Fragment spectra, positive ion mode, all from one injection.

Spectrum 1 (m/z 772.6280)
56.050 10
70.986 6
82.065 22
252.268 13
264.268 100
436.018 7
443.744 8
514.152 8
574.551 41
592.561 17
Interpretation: Probably HexCer 38:1;O3, C44H85NO9, as [M+H]+. It comes off at 9.1 min.
Assigned peaks: 264.268: C18H34N+ | 252.268: C17H34N+ | 82.065: C5H8N+ | 56.050: C3H6N+

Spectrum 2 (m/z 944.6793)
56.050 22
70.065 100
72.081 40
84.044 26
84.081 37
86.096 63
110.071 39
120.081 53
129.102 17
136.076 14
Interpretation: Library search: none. No confident formula. Low-mass fragments fit 136.076 C8H10NO+, 129.102 C6H13N2O+, 120.081 C8H10N+, 110.071 C5H8N3+, 86.096 C5H12N+, 84.081 C5H10N+, 84.044 C4H6NO+, 72.081 C4H10N+, 70.065 C4H8N+, 56.050 C3H6N+. Possible markers: 120.081 (phenylalanine immonium), 110.071 (histidine immonium), 86.096 (leucine or isoleucine immonium). It comes off at 5.6 min.

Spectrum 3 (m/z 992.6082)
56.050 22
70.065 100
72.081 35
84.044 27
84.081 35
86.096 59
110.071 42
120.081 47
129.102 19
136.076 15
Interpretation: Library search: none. No confident formula. Low-mass fragments fit 136.076 C8H10NO+, 129.102 C6H13N2O+, 120.081 C8H10N+, 110.071 C5H8N3+, 86.096 C5H12N+, 84.081 C5H10N+, 84.044 C4H6NO+, 72.081 C4H10N+, 70.065 C4H8N+, 56.050 C3H6N+. Possible markers: 120.081 (phenylalanine immonium), 110.071 (histidine immonium), 86.096 (leucine or isoleucine immonium). It comes off at 5.6 min.

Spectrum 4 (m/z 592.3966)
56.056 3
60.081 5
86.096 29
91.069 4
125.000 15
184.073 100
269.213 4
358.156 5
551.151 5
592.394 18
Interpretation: Probably PC 22:1, C30H58NO8P, as [M+H]+. It comes off at 8.1 min.
Assigned peaks: 592.394: C30H59NO8P+ (precursor) | 184.073: C5H15NO4P+ | 125.000: C2H6O4P+ | 86.096: C5H12N+ | 60.081: C3H10N+

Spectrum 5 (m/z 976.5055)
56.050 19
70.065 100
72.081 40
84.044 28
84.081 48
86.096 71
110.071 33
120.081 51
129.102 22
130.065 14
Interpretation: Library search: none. No confident formula. Low-mass fragments fit 130.065 C9H8N+, 129.102 C6H13N2O+, 120.081 C8H10N+, 110.071 C5H8N3+, 86.096 C5H12N+, 84.081 C5H10N+, 84.044 C4H6NO+, 72.081 C4H10N+, 70.065 C4H8N+, 56.050 C3H6N+. Possible markers: 120.081 (phenylalanine immonium), 110.071 (histidine immonium), 86.096 (leucine or isoleucine immonium). It comes off at 5.7 min.

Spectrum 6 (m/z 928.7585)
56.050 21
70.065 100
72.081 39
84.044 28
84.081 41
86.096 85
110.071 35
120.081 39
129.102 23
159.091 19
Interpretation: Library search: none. No confident formula. Low-mass fragments fit 159.091 C10H11N2+, 129.102 C6H13N2O+, 120.081 C8H10N+, 110.071 C5H8N3+, 86.096 C5H12N+, 84.081 C5H10N+, 84.044 C4H6NO+, 72.081 C4H10N+, 70.065 C4H8N+, 56.050 C3H6N+. Possible markers: 159.091 (tryptophan immonium), 120.081 (phenylalanine immonium), 110.071 (histidine immonium). It comes off at 5.6 min.

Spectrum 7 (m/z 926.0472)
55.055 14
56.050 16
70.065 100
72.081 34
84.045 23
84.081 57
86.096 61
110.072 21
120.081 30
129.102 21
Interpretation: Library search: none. No confident formula. Low-mass fragments fit 129.102 C6H13N2O+, 120.081 C8H10N+, 86.096 C5H12N+, 84.081 C5H10N+, 84.045 C4H6NO+, 72.081 C4H10N+, 70.065 C4H8N+, 56.050 C3H6N+, 55.055 C4H7+. Possible markers: 120.081 (phenylalanine immonium), 86.096 (leucine or isoleucine immonium), 84.081 (lysine or pipecolate immonium). It comes off at 5.7 min.

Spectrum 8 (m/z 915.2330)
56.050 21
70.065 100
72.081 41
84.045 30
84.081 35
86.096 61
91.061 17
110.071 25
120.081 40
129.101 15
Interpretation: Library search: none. No confident formula. Low-mass fragments fit 120.081 C8H10N+, 110.071 C5H8N3+, 86.096 C5H12N+, 84.081 C5H10N+, 84.045 C4H6NO+, 72.081 C4H10N+, 70.065 C4H8N+, 56.050 C3H6N+. Possible markers: 120.081 (phenylalanine immonium), 110.071 (histidine immonium), 86.096 (leucine or isoleucine immonium). It comes off at 5.6 min.

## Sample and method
Sample origin: Mus musculus
Instrument: Q Exactive
Preparation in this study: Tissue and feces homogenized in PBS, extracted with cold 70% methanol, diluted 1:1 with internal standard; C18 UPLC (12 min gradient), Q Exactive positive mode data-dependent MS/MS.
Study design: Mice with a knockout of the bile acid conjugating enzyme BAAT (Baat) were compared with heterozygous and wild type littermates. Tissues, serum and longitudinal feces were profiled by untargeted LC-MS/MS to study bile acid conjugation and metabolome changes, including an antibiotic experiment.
Extract: 70% methanol
Genotype: Baat knockout
Material: kidney
Title: BAAT knockout mouse metabolome
